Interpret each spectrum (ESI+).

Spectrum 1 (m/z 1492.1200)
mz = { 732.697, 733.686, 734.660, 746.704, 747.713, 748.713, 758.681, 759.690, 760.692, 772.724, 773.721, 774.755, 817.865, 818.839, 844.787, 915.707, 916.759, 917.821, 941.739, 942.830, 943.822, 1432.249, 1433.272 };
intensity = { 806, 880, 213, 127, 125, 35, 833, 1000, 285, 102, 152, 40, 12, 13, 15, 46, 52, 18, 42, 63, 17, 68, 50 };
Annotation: Ion formula probably C82H161N2O16P2+. Another ion of the same compound would help confirm this. Much of the strong signal is not assigned to this ion. RT 54.2 min.

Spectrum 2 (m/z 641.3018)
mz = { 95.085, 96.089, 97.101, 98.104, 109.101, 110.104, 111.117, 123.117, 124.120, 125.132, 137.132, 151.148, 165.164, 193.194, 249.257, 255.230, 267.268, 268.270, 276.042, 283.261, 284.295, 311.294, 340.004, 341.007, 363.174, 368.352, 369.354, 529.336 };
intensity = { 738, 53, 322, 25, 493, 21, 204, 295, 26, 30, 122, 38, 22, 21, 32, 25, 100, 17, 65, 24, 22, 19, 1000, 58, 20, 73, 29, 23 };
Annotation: Low-mass fragments fit 137.132 C10H17+, 123.117 C9H15+, 111.117 C8H15+, 109.101 C8H13+, 97.101 C7H13+, 95.085 C7H11+. No confident formula. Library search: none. RT 54.3 min.

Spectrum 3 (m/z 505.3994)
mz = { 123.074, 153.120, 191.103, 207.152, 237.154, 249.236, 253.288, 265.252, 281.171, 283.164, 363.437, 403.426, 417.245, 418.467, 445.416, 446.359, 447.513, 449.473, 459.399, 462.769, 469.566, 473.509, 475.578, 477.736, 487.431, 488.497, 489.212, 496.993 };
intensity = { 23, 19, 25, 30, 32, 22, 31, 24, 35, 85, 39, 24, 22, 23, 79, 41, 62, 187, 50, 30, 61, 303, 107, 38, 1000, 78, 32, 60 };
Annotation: Ion formula probably C30H53N2O4+. This scan alone may not settle the call. Much of the strong signal is not assigned to this ion. RT 54.3 min.

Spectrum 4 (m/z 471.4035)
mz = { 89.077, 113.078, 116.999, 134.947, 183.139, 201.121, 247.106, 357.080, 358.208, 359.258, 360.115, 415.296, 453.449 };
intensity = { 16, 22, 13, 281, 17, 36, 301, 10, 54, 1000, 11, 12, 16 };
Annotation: Ion formula probably C28H55O5+. This scan alone may not settle the call. Much of the strong signal is not assigned to this ion. RT 54.5 min.

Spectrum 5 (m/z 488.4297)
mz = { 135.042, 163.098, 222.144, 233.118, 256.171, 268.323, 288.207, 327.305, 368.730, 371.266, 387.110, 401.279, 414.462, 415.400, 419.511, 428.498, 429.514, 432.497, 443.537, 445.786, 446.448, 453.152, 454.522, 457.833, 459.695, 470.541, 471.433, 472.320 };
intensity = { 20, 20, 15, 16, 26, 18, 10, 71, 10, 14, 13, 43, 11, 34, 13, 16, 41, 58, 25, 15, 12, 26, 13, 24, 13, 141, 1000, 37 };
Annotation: Ion formula probably C28H58NO5+. Another ion of the same compound would help confirm this. Much of the strong signal is not assigned to this ion. RT 54.5 min.

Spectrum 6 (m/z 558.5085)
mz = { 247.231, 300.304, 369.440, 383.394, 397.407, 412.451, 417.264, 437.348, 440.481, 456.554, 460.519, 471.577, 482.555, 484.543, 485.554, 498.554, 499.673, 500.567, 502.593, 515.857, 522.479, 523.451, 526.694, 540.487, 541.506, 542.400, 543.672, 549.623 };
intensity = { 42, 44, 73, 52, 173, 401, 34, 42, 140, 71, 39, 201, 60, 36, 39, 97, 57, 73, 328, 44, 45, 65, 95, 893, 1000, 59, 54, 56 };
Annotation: Ion formula probably C33H68NO5+. RT 54.7 min.

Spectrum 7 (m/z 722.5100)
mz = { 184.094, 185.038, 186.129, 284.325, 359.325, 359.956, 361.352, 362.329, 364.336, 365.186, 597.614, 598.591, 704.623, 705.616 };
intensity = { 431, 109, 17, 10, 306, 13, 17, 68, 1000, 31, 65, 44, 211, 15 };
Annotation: The ion is C41H73NO7P+. This scan alone may not settle the call. (p = 0.95). RT 54.9 min.

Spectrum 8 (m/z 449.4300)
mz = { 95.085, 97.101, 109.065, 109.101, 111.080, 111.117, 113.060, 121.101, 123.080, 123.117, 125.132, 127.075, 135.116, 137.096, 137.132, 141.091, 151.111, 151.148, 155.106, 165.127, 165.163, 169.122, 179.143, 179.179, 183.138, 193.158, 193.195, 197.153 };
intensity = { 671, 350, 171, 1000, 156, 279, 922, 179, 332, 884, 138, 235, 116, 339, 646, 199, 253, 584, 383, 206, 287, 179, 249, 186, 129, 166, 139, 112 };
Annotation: Low-mass fragments fit 165.163 C12H21+, 151.148 C11H19+, 137.132 C10H17+, 135.116 C10H15+, 125.132 C9H17+, 123.117 C9H15+, 121.101 C9H13+, 111.117 C8H15+, 109.101 C8H13+, 97.101 C7H13+, 95.085 C7H11+. No confident formula. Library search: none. RT 55.3 min.

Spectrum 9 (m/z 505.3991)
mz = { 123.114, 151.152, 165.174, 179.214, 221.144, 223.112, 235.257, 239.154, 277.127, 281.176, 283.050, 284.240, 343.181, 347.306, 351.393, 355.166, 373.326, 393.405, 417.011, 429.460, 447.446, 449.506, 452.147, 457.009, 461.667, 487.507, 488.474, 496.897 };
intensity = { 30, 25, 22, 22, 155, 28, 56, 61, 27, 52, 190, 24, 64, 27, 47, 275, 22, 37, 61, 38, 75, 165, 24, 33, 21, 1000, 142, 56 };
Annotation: Likely siloxane background ion. This scan alone may not settle the call. (p = 0.93). RT 55.4 min.

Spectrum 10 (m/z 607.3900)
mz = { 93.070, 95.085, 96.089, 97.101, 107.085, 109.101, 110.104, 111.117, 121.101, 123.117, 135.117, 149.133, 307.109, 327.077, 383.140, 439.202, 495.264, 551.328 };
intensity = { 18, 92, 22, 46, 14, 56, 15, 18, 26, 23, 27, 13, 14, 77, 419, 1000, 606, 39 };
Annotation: Likely formula C38H55O4P ([M+H]+, ion C38H56O4P+). (p = 0.89). RT 55.5 min.
Possible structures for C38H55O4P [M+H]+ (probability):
CC(C)(C)c1ccc(OP(=O)(Oc2ccc(C(C)(C)C)cc2C(C)(C)C)Oc2ccc(C(C)(C)C)cc2C(C)(C)C)cc1 (in silico), p=15%
(2-tert-butylphenyl) bis(2,4-ditert-butylphenyl) phosphate, CC(C)(C)c1ccc(OP(=O)(Oc2ccccc2C(C)(C)C)Oc2ccc(C(C)(C)C)cc2C(C)(C)C)c(C(C)(C)C)c1, p=4%
none of these, p=81%
Peaks:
495.264: C30H40O4P+ (C8H16 lost)
439.202: C26H32O4P+ (C12H24 lost)
383.140: C22H24O4P+
327.077: C18H16O4P+
109.101: C8H13+
97.101: C7H13+
95.085: C7H11+

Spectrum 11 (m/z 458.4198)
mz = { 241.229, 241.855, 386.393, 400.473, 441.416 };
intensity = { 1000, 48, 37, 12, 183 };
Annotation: The ion is C27H56NO4+. This scan alone may not settle the call. Much of the strong signal is not assigned to this ion. RT 55.9 min.

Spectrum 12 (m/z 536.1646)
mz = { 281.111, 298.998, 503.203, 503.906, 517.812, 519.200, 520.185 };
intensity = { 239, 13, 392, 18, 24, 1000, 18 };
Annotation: Likely siloxane background ion. This scan alone may not settle the call. (p = 0.93). RT 56.1 min.

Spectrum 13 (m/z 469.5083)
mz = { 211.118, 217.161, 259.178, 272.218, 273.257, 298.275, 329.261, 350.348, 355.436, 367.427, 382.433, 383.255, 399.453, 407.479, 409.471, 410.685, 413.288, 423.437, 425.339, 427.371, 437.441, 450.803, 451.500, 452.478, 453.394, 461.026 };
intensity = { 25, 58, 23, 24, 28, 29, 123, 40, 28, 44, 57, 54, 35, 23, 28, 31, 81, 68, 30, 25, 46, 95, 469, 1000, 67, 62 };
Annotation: Ion formula probably C30H65N2O+. RT 56.2 min.

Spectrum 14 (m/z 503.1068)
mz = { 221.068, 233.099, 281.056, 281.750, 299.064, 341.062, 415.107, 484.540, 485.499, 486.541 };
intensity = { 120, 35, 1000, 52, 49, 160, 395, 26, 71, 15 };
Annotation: Likely siloxane background ion. This scan alone may not settle the call. (p = 0.93). RT 56.3 min.

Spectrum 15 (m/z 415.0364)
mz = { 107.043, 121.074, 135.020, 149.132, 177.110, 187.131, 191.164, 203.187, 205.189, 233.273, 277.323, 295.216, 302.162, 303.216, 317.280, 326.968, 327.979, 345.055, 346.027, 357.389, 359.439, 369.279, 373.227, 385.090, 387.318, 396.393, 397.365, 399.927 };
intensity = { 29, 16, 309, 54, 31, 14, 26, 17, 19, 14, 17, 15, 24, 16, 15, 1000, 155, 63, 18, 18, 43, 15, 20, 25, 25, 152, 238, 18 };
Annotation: Likely inorganic or metal-containing ion. This scan alone may not settle the call. (p = 0.67). RT 56.3 min.

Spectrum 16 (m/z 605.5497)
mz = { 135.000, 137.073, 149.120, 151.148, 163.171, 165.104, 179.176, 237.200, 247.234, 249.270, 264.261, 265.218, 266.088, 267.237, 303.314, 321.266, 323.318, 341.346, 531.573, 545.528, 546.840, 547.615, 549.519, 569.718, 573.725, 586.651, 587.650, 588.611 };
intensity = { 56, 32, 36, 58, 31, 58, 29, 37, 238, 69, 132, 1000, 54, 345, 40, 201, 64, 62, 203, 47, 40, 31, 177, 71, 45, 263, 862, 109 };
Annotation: Ion formula probably C39H73O4+. RT 56.4 min.

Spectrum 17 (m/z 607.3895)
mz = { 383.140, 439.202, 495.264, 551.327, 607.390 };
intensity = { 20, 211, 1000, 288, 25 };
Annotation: Likely formula C38H55O4P ([M+H]+, ion C38H56O4P+). Class: Organic phosphoric acids and derivatives. (p = 0.88). RT 56.5 min.
Possible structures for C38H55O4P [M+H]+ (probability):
CC(C)(C)c1ccc(OP(=O)(Oc2ccc(C(C)(C)C)cc2C(C)(C)C)Oc2ccc(C(C)(C)C)cc2C(C)(C)C)cc1 (in silico), p=16%
(2-tert-butylphenyl) bis(2,4-ditert-butylphenyl) phosphate, CC(C)(C)c1ccc(OP(=O)(Oc2ccccc2C(C)(C)C)Oc2ccc(C(C)(C)C)cc2C(C)(C)C)c(C(C)(C)C)c1, p=4%
none of these, p=80%
Peaks:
607.390: C38H56O4P+ precursor
551.327: C34H48O4P+ (C4H8 lost)
495.264: C30H40O4P+ (C8H16 lost)
439.202: C26H32O4P+ (C12H24 lost)

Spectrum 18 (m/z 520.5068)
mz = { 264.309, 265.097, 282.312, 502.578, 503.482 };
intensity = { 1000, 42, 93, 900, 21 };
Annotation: The ion is C34H66NO2+. This scan alone may not settle the call. Much of the strong signal is not assigned to this ion. RT 56.9 min.

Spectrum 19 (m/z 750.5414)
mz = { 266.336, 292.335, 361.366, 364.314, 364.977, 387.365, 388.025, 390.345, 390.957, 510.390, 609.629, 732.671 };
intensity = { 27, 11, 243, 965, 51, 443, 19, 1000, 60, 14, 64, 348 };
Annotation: The ion is C43H77NO7P+. This scan alone may not settle the call. RT 57.2 min.

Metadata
Sample origin: Homo sapiens
Acquired on: LTQ Orbitrap Velos
Run details: time: 12 h; material: primary lung fibroblasts; treatment: icMERS-CoV infection; method: lipidomics LC-MS/MS, HSST3 column, positive mode
Dataset: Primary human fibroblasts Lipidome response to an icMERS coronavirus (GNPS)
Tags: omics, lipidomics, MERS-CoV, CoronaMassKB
